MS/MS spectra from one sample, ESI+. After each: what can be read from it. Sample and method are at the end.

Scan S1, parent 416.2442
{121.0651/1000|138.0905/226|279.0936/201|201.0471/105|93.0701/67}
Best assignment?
Small ions: 93.0701 C7H9+. Candidate ion formulas, none certain: C19H39NNaO5S+ (score 0.13, explains 79%). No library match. Eluted at 1.6 min.

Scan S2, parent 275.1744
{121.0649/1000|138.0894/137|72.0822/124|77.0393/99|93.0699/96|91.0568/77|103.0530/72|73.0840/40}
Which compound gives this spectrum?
Small ions: 93.0699 C7H9+, 77.0393 C6H5+. No confident formula. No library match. Eluted at 1.6 min.

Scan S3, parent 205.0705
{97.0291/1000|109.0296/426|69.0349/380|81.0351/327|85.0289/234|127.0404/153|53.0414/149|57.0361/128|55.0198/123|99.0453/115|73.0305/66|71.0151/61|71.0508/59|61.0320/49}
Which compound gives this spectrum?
Best ion formula, uncertain: C8H13O6+. This spectrum alone may not be enough to confirm it. Confidence 0.66. Eluted at 1.4 min.
Peak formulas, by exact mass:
85.0289 C4H5O2+
97.0291 C5H5O2+
99.0453 C5H7O2+
109.0296 C6H5O2+ (C2H8O4 lost)
127.0404 C6H7O3+ (C2H6O3 lost)
Chance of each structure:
0.10 CC(=O)OC(CO)C(O)C(O)C(O)C=O as [M+H-H2O]+
0.06 CC(=O)OC1C(O)C2COC(O2)C1O as [M+H]+
0.05 CC(=O)OC1C2OCC(O2)C(O)C1O as [M+H]+
0.05 (2,4,5,6-tetrahydroxy-1-oxohexan-3-yl) acetate, CC(=O)OC(C(O)C=O)C(O)C(O)CO as [M+H-H2O]+
0.04 CC(=O)OCC1OC(O)(CO)C(O)C1O as [M+H-H2O]+
0.70 other

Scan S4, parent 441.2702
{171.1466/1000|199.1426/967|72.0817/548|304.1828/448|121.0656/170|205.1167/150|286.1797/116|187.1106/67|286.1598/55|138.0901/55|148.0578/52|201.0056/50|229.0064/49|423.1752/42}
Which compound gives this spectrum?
Small ions: 121.0656 C8H9O+, 72.0817 C4H10N+. No confident formula. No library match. Eluted at 1.5 min.

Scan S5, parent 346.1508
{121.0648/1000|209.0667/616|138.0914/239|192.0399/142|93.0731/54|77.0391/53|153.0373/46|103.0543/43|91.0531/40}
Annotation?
Best ion formula, uncertain: C16H20N5O4+. Another ion of the same compound would help confirm this. Confidence 0.56. Eluted at 1.5 min.
Peak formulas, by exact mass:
77.0391 C6H5+
103.0543 C8H7+
121.0648 C8H9O+
138.0914 C8H12NO+
192.0399 C8H6N3O3+
209.0667 C8H9N4O3+

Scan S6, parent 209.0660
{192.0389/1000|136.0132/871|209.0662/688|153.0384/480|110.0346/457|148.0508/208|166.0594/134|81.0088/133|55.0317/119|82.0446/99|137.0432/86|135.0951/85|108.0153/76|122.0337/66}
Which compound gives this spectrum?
Precursor loses NH3 to 192.0389. Small ions: 110.0346 C4H4N3O+. No confident formula. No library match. Eluted at 1.5 min.

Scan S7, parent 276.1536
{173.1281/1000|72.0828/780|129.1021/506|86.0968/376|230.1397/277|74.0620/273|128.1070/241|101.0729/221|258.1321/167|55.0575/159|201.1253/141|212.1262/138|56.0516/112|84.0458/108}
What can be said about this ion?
Small ions: 86.0968 C5H12N+. No confident formula. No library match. Eluted at 1.5 min.

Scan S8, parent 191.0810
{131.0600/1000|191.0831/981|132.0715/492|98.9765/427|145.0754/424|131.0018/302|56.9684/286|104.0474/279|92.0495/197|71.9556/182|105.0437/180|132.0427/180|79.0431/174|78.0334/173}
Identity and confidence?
[M+H]+ of C10H10N2O2; best candidate, uncertain: Procodazole, O=C(O)CCc1nc2ccccc2[nH]1. Eluted at 1.6 min.

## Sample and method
Source given for the study: vinegar
Acquired on: Agilent 5977B,  TripleTOF5600
Material: commercial vinegar
Project: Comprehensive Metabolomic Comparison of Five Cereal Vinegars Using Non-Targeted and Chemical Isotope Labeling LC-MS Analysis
